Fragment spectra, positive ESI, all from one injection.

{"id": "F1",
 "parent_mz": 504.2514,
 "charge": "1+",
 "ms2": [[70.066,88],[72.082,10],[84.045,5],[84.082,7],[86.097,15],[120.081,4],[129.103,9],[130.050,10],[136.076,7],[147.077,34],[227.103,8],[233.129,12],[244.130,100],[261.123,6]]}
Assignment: By mass alone: 147.077 C5H11N2O3+, 136.076 C8H10NO+, 130.050 C5H8NO3+, 129.103 C6H13N2O+, 86.097 C5H12N+, 84.082 C5H10N+, 72.082 C4H10N+, 70.066 C4H8N+. Commonly read as 86.097 (leucine or isoleucine immonium), 70.066 (proline immonium), though other structures fit. Ranked ion formulas (unconfirmed): C29H34N3O5+ (97% of fragment height). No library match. RT 189 s.

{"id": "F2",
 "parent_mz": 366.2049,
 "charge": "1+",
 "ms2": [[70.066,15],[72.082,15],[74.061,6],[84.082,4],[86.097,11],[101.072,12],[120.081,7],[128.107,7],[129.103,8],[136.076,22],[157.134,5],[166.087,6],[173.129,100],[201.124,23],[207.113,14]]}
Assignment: Tentatively Thr-Val-Phe, CC(C)C(NC(=O)C(N)C(C)O)C(=O)NC(Cc1ccccc1)C(=O)O or a related isomer (C18H27N3O5, [M+H]+). Likely class: Polypeptides. Estimated probability 0.60. RT 194 s.
Chance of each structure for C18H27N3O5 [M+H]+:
- Thr-Val-Phe, CC(C)C(NC(=O)C(N)C(C)O)C(=O)NC(Cc1ccccc1)C(=O)O 0.60
- Val-Thr-Phe, CC(C)C(N)C(=O)NC(C(=O)NC(Cc1ccccc1)C(=O)O)C(C)O 0.03
- none of these 0.37
Peaks:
- m/z 70.066 C4H8N+
- m/z 72.082 C4H10N+
- m/z 74.061 C3H8NO+
- m/z 84.082 C5H10N+
- m/z 86.097 C5H12N+
- m/z 101.072 C4H9N2O+
- m/z 120.081 C8H10N+
- m/z 128.107 C7H14NO+
- m/z 129.103 C6H13N2O+
- m/z 136.076 C8H10NO+
- m/z 157.134 C8H17N2O+
- m/z 166.087 C9H12NO2+
- m/z 173.129 C8H17N2O2+ loss of C10H11NO3
- m/z 201.124 C9H17N2O3+ loss of C9H11NO2
- m/z 207.113 C11H15N2O2+ loss of C7H13NO3

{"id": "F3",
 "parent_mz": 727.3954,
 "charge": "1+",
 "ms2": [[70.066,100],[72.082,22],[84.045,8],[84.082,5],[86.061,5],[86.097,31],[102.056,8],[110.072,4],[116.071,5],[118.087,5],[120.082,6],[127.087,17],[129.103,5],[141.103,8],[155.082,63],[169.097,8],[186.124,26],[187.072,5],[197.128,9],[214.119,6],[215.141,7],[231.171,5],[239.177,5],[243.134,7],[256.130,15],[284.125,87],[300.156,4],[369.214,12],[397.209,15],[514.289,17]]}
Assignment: By mass alone: 155.082 C7H11N2O2+, 141.103 C7H13N2O+, 127.087 C6H11N2O+, 120.082 C8H10N+, 102.056 C4H8NO2+, 86.097 C5H12N+, 84.045 C4H6NO+, 72.082 C4H10N+, 70.066 C4H8N+. Commonly read as 86.097 (leucine or isoleucine immonium), 70.066 (proline immonium), though other structures fit. No confident formula. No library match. RT 277 s.

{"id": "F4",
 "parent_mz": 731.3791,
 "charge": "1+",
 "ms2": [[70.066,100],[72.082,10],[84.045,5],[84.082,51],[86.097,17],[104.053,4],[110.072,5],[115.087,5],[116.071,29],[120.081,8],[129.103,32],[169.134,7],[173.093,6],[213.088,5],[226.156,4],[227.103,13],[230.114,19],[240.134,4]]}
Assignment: By mass alone: 173.093 C7H13N2O3+, 169.134 C9H17N2O+, 129.103 C6H13N2O+, 120.081 C8H10N+, 116.071 C5H10NO2+, 86.097 C5H12N+, 84.082 C5H10N+, 84.045 C4H6NO+, 72.082 C4H10N+, 70.066 C4H8N+. Commonly read as 86.097 (leucine or isoleucine immonium), 84.082 (lysine or pipecolate immonium), 70.066 (proline immonium), though other structures fit. No confident formula. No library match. RT 292 s.

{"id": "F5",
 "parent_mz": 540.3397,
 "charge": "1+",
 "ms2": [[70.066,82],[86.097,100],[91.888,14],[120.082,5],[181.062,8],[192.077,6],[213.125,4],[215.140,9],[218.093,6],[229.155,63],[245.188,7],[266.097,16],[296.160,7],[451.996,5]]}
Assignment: By mass alone: 120.082 C8H10N+, 86.097 C5H12N+, 70.066 C4H8N+. Commonly read as 86.097 (leucine or isoleucine immonium), 70.066 (proline immonium), though other structures fit. No confident formula. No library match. RT 427 s.

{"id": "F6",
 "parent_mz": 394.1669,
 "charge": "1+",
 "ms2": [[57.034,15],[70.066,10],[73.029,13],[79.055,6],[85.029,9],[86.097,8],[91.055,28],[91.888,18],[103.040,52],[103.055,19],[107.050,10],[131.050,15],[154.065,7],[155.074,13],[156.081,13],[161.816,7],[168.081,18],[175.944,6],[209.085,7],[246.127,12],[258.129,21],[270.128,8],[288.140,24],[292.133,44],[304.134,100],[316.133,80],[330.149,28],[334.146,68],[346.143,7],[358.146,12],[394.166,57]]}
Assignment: Ion C23H24NO5+, likely [M+H]+ of C23H23NO5; structure open. Estimated probability 0.75. RT 450 s.
Peaks:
- m/z 57.034 C3H5O+
- m/z 70.066 C4H8N+
- m/z 73.029 C3H5O2+
- m/z 79.055 C6H7+
- m/z 85.029 C4H5O2+
- m/z 86.097 C5H12N+
- m/z 91.055 C7H7+
- m/z 103.040 C4H7O3+
- m/z 103.055 C8H7+
- m/z 107.050 C7H7O+
- m/z 131.050 C9H7O+
- m/z 154.065 C11H8N+
- m/z 155.074 C11H9N+•
- m/z 156.081 C11H10N+
- m/z 168.081 C12H10N+
- m/z 258.129 C19H16N+ loss of C4H8O5
- m/z 270.128 C20H16N+ loss of C3H8O5
- m/z 288.140 C20H18NO+ loss of C3H6O4
- m/z 292.133 C19H18NO2+ loss of C4H6O3
- m/z 304.134 C20H18NO2+ loss of C3H6O3
- m/z 316.133 C21H18NO2+ loss of C2H6O3
- m/z 330.149 C22H20NO2+ loss of CH2O2 + H2O
- m/z 334.146 C21H20NO3+ loss of C2H4O2
- m/z 358.146 C23H20NO3+ loss of 2 H2O
- m/z 394.166 C23H24NO5+ precursor

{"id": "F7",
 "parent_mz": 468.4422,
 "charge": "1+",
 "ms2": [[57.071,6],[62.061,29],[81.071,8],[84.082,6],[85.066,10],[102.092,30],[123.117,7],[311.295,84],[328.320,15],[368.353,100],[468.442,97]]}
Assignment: Likely CCCCCCCCCCCCCCCCCC(=O)OCCN1C(C)(C)CC(O)CC1(C)C or a close isomer (C29H57NO3, [M+H]+). Likely class: Fatty Acyls. Estimated probability 0.72. RT 657 s.
Chance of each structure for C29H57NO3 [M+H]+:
- CCCCCCCCCCCCCCCCCC(=O)OCCN1C(C)(C)CC(O)CC1(C)C 0.72
- none of these 0.28
Peaks:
- m/z 57.071 C4H9+
- m/z 62.061 C2H8NO+
- m/z 81.071 C6H9+
- m/z 84.082 C5H10N+
- m/z 85.066 C5H9O+
- m/z 102.092 C5H12NO+
- m/z 123.117 C9H15+
- m/z 311.295 C20H39O2+ loss of C9H19NO
- m/z 368.353 C23H46NO2+ loss of C6H12O
- m/z 468.442 C29H58NO3+ precursor

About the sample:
Mass spectrometer: Q Exactive
This injection: extract: methanol-water 1:1; time: 6 h; treatment: chemical mixture added; run type: medium control; method: C18 reverse phase, positive ESI, Q Exactive
Dataset: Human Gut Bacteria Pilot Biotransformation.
Tags: biotransformation, hamburger
Repository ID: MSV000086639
